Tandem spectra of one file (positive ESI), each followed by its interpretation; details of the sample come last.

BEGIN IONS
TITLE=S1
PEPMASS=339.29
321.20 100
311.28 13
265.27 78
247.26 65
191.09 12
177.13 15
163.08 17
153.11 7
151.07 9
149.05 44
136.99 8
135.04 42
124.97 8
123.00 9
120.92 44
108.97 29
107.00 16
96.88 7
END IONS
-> Tentative composition C21H39O3+. This spectrum alone may not be enough to confirm it. Retention time: 85.1 min. CE 35.

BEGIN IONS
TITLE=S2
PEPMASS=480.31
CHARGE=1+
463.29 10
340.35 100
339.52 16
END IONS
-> Tentative composition C23H47NO7P+. This spectrum alone may not be enough to confirm it. Retention time: 85.3 min. CE 35.

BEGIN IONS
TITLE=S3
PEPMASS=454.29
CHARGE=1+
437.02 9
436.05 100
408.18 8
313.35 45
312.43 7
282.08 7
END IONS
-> Tentative composition C21H45NO7P+. This spectrum alone may not be enough to confirm it. Retention time: 85.4 min. CE 35.

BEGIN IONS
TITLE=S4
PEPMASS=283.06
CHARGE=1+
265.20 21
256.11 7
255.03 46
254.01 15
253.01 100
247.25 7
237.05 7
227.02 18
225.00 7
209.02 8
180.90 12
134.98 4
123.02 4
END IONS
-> Tentative composition C16H11O5+. This spectrum alone may not be enough to confirm it. Retention time: 85.5 min. CE 35.

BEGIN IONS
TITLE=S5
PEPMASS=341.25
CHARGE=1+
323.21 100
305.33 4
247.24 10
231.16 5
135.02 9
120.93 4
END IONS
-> Tentative composition C23H33O2+. This spectrum alone may not be enough to confirm it. Retention time: 85.5 min. CE 35.

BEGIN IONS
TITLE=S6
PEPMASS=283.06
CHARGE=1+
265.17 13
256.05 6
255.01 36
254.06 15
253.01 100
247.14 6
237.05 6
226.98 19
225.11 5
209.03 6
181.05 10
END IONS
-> Tentative composition C16H11O5+. This spectrum alone may not be enough to confirm it. Retention time: 85.5 min. CE 35.

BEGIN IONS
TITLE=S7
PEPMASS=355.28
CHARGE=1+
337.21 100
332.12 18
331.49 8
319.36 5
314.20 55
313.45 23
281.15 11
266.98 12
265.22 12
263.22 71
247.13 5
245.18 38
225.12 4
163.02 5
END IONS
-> Tentative composition C21H39O4+. This spectrum alone may not be enough to confirm it. Retention time: 85.7 min. CE 35.

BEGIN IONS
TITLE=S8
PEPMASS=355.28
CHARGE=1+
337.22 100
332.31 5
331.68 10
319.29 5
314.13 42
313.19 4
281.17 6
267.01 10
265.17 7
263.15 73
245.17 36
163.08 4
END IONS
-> Tentative composition C21H39O4+. This spectrum alone may not be enough to confirm it. Retention time: 85.8 min. CE 35.

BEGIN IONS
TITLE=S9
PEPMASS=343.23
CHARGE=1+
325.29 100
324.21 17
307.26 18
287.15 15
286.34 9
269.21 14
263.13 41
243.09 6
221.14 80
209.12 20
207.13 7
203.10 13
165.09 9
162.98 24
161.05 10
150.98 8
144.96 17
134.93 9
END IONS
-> Tentative composition C22H31O3+. This spectrum alone may not be enough to confirm it. Retention time: 85.8 min. CE 35.

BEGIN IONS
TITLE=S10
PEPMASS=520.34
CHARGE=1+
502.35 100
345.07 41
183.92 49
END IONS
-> Tentative composition C26H51NO7P+. This spectrum alone may not be enough to confirm it. Retention time: 86.1 min. CE 35.

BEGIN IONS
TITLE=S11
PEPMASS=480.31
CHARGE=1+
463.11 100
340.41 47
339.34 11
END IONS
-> Tentative composition C23H47NO7P+. This spectrum alone may not be enough to confirm it. Retention time: 86.1 min. CE 35.

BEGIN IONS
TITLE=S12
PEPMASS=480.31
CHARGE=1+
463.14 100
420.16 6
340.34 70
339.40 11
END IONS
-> Tentative composition C23H47NO7P+. This spectrum alone may not be enough to confirm it. Retention time: 86.2 min. CE 35.

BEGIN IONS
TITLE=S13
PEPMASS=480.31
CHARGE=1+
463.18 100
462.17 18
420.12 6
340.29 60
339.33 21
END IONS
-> Tentative composition C23H47NO7P+. This spectrum alone may not be enough to confirm it. Retention time: 86.3 min. CE 35.

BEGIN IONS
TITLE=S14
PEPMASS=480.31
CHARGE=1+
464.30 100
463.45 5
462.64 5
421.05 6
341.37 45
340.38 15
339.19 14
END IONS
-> Tentative composition C23H47NO7P+. This spectrum alone may not be enough to confirm it. Retention time: 86.3 min. CE 35.

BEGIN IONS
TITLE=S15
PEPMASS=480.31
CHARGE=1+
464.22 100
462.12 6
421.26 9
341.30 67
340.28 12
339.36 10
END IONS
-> Tentative composition C23H47NO7P+. This spectrum alone may not be enough to confirm it. Retention time: 86.3 min. CE 35.

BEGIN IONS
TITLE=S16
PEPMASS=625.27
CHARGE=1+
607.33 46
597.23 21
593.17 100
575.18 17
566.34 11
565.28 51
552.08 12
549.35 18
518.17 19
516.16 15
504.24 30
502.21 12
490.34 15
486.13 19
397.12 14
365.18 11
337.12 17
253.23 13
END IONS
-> Tentative composition C35H37N4O7+. This spectrum alone may not be enough to confirm it. Retention time: 86.3 min. CE 35.

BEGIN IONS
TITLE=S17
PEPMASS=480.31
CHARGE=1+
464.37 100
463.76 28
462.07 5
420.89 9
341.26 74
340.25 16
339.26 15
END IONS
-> Tentative composition C23H47NO7P+. This spectrum alone may not be enough to confirm it. Retention time: 86.4 min. CE 35.

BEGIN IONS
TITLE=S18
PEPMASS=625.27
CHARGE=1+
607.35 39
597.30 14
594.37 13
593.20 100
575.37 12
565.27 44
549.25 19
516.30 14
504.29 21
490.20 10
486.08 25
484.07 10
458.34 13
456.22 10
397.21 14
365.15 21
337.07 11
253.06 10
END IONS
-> Tentative composition C35H37N4O7+. This spectrum alone may not be enough to confirm it. Retention time: 86.4 min. CE 35.

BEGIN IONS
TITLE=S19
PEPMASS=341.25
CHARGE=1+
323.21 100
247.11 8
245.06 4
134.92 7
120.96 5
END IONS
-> Tentative composition C23H33O2+. This spectrum alone may not be enough to confirm it. Retention time: 86.5 min. CE 35.

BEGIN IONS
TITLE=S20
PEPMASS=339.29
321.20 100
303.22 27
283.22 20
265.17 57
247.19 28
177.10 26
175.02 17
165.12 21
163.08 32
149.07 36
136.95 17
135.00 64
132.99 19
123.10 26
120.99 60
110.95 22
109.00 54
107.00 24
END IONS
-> Tentative composition C21H39O3+. This spectrum alone may not be enough to confirm it. Retention time: 86.5 min. CE 35.

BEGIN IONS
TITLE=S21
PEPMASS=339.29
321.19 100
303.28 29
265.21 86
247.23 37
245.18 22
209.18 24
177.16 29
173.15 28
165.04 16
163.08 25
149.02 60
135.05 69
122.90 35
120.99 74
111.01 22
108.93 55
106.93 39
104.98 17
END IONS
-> Tentative composition C21H39O3+. This spectrum alone may not be enough to confirm it. Retention time: 86.6 min. CE 35.

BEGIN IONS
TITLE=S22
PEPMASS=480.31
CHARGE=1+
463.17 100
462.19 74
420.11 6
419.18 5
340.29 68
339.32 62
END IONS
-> Tentative composition C23H47NO7P+. This spectrum alone may not be enough to confirm it. Retention time: 86.6 min. CE 35.

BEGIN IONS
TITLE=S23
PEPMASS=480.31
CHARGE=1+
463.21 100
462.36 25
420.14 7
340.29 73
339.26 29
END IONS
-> Tentative composition C23H47NO7P+. This spectrum alone may not be enough to confirm it. Retention time: 86.7 min. CE 35.

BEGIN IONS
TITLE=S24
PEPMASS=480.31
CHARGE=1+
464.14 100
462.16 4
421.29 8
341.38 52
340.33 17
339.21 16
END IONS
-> Tentative composition C23H47NO7P+. This spectrum alone may not be enough to confirm it. Retention time: 86.7 min. CE 35.

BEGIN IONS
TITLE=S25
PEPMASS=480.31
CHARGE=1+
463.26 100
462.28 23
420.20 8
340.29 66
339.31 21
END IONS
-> Tentative composition C23H47NO7P+. This spectrum alone may not be enough to confirm it. Retention time: 86.8 min. CE 35.

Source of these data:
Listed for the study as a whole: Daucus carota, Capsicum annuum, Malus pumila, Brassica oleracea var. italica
Mass spectrometer: LTQ-FT (Thermo Fisher Scientific)
Run details: tissue: shoot; isolate: KDRI2022_SE62_KP013; organism: Spinacia oleracea
Project: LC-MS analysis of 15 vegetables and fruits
